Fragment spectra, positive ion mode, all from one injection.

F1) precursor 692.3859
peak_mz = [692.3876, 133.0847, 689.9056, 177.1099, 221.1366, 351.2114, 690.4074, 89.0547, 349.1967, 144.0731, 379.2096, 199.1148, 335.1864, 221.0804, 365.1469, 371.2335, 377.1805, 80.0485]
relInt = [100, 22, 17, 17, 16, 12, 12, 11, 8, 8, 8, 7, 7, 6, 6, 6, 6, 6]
annotation = ["C33H58NO14+ precursor", "C6H13O3+", "", "C8H17O4+", "C10H21O5+", "", "", "", "", "", "C21H31O6+", "", "", "C12H13O4+", "", "C27H31O+", "C17H29O9+", "C5H6N+"]
Annotation: Tentative composition C33H58NO14+. RT = 184 s

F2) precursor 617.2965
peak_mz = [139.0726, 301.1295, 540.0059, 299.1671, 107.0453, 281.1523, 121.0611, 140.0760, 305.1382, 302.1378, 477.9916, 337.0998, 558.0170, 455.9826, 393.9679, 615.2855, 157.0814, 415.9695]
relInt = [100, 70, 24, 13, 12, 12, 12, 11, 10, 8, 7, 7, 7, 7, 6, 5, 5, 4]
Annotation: Tentative composition C33H45O11+. This scan alone may not settle the call. Some main peaks are unassigned, so the spectrum may be mixed. RT = 186 s

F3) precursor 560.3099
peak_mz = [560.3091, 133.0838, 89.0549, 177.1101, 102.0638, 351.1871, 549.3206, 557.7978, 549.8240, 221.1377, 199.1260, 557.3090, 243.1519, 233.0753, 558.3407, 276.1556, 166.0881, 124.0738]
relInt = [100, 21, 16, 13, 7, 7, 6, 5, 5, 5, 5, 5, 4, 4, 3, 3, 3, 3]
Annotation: Tentative composition C27H46NO11+. Another ion of the same compound would help confirm this. RT = 178 s

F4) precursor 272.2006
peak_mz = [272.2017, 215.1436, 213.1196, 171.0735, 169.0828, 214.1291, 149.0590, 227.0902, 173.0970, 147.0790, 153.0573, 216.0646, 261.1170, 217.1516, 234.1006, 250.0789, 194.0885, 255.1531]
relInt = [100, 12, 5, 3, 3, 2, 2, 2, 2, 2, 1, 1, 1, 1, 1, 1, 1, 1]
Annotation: Tentative composition C18H26NO+. RT = 184 s

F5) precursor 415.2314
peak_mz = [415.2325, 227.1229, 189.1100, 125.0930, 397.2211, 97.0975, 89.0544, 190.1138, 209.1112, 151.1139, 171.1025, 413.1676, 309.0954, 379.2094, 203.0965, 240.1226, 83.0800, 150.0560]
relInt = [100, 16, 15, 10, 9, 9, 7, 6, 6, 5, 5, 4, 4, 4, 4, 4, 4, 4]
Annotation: The ion is C21H35O8+. Another ion of the same compound would help confirm this. RT = 209 s

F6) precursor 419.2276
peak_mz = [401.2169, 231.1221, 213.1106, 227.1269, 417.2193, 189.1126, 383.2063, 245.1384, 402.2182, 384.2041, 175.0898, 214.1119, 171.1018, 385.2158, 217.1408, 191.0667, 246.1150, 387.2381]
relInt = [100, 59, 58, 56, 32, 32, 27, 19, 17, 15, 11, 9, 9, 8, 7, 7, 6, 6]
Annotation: Losses from the precursor: H2O to 401.2169, 2 H2O to 383.2063. No confident formula. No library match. RT = 202 s

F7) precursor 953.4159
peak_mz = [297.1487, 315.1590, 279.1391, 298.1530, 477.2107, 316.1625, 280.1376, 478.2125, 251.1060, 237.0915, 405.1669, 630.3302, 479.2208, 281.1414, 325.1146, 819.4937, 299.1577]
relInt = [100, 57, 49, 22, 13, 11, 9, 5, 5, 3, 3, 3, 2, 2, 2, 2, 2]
annotation = ["C19H21O3+", "C19H23O4+", "C19H19O2+", "", "", "", "", "", "C17H15O2+", "", "", "", "", "", "", "", ""]
Annotation: Tentative composition C50H65O18+. RT = 173 s.
Possible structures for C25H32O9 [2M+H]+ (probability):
0.24 OCC1OC(OC2CCc3ccc(O)c(c3)-c3cc(ccc3O)CCC(O)C2)C(O)C(O)C1O
0.76 something else

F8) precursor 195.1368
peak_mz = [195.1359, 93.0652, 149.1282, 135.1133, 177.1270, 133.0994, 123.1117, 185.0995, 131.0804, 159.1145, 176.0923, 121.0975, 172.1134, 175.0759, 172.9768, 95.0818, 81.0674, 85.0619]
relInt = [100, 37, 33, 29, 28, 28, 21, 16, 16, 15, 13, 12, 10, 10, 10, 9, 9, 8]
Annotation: Tentative composition C12H19O2+. RT = 203 s

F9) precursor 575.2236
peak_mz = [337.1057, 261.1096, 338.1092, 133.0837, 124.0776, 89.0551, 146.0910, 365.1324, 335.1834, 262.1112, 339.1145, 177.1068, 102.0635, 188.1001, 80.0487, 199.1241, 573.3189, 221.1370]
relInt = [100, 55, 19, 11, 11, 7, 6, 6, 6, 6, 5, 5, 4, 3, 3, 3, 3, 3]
annotation = ["", "", "", "", "", "", "", "C20H22NaO5+", "", "", "", "", "", "", "", "", "", ""]
Annotation: Tentative composition C31H36NaO9+. RT = 208 s

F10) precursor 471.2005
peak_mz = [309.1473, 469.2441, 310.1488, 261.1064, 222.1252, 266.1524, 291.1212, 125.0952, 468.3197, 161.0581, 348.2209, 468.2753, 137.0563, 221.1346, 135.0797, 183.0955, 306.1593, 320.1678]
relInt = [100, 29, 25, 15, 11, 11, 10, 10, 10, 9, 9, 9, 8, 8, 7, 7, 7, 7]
annotation = ["C20H21O3+ loss of C6H10O5", "", "", "", "", "", "C16H19O5+ loss of C10H12O3", "C8H13O+", "", "C10H9O2+", "", "", "", "", "C9H11O+", "", "", ""]
Annotation: Tentative composition C26H31O8+. This scan alone may not settle the call. RT = 196 s

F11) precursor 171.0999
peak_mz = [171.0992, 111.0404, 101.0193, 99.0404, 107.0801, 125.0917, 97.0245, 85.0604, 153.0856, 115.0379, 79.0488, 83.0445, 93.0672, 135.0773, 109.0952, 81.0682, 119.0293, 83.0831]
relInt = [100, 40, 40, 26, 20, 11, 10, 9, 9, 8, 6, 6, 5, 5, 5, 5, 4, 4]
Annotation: The ion is C9H15O3+. This scan alone may not settle the call. Some main peaks are unassigned, so the spectrum may be mixed. RT = 205 s

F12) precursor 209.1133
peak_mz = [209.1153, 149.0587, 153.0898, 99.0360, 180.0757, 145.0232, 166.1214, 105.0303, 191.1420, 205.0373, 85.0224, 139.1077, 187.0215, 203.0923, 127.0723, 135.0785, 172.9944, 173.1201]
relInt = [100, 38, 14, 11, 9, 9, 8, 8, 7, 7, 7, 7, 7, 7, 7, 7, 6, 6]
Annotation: Tentative composition C10H18NaO3+. This scan alone may not settle the call. RT = 186 s

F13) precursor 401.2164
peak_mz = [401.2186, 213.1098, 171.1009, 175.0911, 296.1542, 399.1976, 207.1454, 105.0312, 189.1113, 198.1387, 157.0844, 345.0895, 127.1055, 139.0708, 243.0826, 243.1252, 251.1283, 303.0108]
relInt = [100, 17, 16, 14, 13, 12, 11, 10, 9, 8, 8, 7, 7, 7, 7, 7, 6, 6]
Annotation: The ion is C20H33O8+. Another ion of the same compound would help confirm this. RT = 201 s

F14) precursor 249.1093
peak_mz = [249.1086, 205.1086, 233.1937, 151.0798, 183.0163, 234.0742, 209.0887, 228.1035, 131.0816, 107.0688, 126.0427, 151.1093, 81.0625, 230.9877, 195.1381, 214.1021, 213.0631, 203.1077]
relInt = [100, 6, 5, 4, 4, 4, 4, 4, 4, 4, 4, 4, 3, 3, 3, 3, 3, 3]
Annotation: The ion is C12H18NaO4+. Another ion of the same compound would help confirm this. RT = 189 s

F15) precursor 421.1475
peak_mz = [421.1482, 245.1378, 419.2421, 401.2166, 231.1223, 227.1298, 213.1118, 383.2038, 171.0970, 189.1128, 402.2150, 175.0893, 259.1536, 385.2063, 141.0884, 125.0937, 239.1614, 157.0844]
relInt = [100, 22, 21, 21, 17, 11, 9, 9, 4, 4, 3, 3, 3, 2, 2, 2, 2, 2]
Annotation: Tentative composition C19H26NaO9+. Another ion of the same compound would help confirm this. RT = 200 s

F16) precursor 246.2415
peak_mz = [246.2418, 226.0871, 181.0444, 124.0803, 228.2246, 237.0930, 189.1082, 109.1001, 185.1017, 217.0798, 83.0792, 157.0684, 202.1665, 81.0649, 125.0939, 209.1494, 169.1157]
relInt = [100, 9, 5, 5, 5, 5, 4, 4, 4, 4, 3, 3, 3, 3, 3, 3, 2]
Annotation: Tentative composition C14H32NO2+. This scan alone may not settle the call. RT = 202 s

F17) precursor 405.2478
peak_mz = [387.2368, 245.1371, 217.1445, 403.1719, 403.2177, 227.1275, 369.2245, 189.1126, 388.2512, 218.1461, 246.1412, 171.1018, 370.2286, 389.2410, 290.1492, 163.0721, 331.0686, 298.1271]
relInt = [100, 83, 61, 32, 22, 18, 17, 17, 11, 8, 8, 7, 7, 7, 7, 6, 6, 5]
annotation = ["C20H35O7+ loss of H2O", "C12H21O5+ loss of C8H16O3", "C11H21O4+ loss of C9H16O4", "", "", "C12H19O4+ loss of C8H18O4", "C20H33O6+ loss of 2 H2O", "C9H17O4+", "", "", "", "C9H15O3+", "", "", "", "", "", ""]
Annotation: Tentative composition C20H37O8+. RT = 202 s

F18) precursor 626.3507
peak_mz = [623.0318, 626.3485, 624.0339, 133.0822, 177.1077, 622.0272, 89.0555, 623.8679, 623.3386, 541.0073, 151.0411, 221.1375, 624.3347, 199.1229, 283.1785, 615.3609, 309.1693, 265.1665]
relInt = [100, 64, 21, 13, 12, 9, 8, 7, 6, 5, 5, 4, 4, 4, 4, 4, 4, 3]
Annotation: Tentative composition C32H52NO11+. This scan alone may not settle the call. Some main peaks are unassigned, so the spectrum may be mixed. RT = 182 s

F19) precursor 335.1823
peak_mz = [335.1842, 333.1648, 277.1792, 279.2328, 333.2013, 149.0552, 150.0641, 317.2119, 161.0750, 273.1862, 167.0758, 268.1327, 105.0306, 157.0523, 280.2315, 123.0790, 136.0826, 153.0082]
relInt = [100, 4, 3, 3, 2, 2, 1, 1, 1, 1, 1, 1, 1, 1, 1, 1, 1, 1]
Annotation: Tentative composition C17H28NaO5+. Another ion of the same compound would help confirm this. RT = 196 s

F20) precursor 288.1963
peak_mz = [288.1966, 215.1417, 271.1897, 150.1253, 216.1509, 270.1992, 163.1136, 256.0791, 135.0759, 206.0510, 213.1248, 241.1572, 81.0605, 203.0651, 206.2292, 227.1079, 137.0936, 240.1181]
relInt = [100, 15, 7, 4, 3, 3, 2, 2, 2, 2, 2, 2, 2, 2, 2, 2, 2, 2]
annotation = ["C18H26NO2+ precursor", "C15H19O+ loss of C3H7NO", "", "C10H16N+ loss of C8H10O2", "", "", "", "", "", "", "C15H17O+ loss of C3H9NO", "C17H21O+ loss of CH5NO", "", "", "", "", "", ""]
Annotation: Tentative composition C18H26NO2+. RT = 188 s

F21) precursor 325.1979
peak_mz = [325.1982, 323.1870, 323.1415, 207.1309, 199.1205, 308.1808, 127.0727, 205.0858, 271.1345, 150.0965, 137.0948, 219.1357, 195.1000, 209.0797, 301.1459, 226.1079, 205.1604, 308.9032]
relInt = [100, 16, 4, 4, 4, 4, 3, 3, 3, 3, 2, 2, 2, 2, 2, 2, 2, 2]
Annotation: Tentative composition C16H30NaO5+. This scan alone may not settle the call. RT = 175 s

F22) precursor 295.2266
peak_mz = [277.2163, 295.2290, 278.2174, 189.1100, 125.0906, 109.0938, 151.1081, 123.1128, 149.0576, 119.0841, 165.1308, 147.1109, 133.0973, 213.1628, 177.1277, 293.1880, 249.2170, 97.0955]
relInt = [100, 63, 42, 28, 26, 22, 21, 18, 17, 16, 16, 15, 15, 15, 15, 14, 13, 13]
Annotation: Losses from the precursor: H2O to 277.2163. No confident formula. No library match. RT = 204 s

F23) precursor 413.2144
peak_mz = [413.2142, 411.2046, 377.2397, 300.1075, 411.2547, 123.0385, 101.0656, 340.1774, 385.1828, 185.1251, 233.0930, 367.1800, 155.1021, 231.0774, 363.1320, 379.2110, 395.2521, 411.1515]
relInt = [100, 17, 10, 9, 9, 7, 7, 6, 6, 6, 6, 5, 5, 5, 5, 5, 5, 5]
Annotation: The ion is C19H34NaO8+. Another ion of the same compound would help confirm this. RT = 195 s

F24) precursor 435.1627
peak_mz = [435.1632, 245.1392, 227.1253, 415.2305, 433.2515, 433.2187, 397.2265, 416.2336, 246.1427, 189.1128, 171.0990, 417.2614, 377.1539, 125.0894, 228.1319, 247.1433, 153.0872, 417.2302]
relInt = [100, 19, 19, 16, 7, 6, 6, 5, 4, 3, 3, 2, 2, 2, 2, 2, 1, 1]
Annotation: Tentative composition C20H28NaO9+. This scan alone may not settle the call. RT = 208 s

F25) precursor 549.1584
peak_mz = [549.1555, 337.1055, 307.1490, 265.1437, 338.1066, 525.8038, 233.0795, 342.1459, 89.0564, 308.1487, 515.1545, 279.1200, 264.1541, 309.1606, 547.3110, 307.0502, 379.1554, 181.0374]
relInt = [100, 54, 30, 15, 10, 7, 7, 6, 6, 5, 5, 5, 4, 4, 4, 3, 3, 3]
annotation = ["C24H30NaO13+ precursor", "", "C15H24NaO5+", "C15H21O4+", "", "", "", "", "", "", "", "", "", "", "", "C7H15O13+", "", ""]
Annotation: C24H30NaO13+; most likely C24H30O13 as [M+Na]+. No structure assigned. Another ion of the same compound would help confirm this. RT = 172 s

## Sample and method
Organism or sample type: Homo sapiens
Acquired on: maXis
Material: skin
Clinical group: healthy
Dataset: DrugMetabolism
Accession: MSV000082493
